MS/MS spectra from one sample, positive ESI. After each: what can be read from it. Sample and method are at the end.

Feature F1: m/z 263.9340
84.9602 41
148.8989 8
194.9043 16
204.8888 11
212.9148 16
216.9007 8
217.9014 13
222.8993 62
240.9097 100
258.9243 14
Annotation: Likely inorganic or metal-containing ion. Retention 59 s.

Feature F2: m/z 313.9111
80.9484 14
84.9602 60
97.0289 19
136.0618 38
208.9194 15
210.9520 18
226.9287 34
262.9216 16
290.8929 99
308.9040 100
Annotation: Likely inorganic or metal-containing ion. Retention 65 s.

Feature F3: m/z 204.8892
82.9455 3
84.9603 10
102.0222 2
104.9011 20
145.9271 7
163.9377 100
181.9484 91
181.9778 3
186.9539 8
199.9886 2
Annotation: Likely inorganic or metal-containing ion. Retention 63 s.

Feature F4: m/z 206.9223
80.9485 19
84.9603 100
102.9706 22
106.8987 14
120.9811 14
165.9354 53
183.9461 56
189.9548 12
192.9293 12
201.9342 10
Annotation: Likely inorganic or metal-containing ion. Retention 65 s.

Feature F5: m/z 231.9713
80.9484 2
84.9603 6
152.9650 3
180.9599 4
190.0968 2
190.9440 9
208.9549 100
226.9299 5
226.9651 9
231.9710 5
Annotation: Likely inorganic or metal-containing ion. Retention 80 s.

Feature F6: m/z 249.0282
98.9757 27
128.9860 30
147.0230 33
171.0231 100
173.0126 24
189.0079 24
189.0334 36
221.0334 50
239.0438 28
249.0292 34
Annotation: Reads as calcium adduct ion (CaC7H13O7+). This scan alone may not settle the call. Retention 88 s.

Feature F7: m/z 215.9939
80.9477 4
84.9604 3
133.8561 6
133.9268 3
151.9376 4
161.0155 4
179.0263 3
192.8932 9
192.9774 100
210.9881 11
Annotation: Likely inorganic or metal-containing ion. Retention 77 s.

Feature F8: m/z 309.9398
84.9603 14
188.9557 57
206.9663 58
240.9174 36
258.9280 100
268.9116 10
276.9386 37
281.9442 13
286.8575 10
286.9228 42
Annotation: Likely inorganic or metal-containing ion. Retention 65 s.

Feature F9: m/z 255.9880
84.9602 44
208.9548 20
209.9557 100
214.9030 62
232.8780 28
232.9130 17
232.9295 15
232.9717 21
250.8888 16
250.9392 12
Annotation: Likely inorganic or metal-containing ion. Retention 60 s.

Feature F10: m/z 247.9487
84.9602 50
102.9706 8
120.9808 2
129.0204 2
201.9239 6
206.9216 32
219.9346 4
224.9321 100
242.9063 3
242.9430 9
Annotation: Likely inorganic or metal-containing ion. Retention 61 s.

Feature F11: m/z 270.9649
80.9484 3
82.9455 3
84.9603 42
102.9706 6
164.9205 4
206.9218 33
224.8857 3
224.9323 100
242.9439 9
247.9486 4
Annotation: Likely inorganic or metal-containing ion. Retention 69 s.

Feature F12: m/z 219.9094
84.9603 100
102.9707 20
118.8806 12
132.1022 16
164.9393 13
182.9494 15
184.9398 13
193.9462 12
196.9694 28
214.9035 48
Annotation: Likely inorganic or metal-containing ion. Retention 69 s.

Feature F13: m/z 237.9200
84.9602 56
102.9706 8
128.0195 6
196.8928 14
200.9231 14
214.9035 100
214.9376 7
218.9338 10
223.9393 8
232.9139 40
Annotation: Likely inorganic or metal-containing ion. Retention 70 s.

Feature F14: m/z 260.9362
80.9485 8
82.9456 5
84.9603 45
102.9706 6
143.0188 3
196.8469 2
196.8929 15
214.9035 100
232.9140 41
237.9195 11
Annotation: Likely inorganic or metal-containing ion. Retention 76 s.

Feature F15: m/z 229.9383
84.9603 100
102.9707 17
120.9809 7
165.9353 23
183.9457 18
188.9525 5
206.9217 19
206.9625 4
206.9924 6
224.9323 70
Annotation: Likely inorganic or metal-containing ion. Retention 68 s.

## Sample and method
Source given for the study: environmental samples
MS platform: Q Exactive
Preparation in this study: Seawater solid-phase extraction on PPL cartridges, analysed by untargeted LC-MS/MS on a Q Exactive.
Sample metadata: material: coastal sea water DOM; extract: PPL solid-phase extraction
Data set: Coastla Survey from Algoa Bay South Africa
Accession: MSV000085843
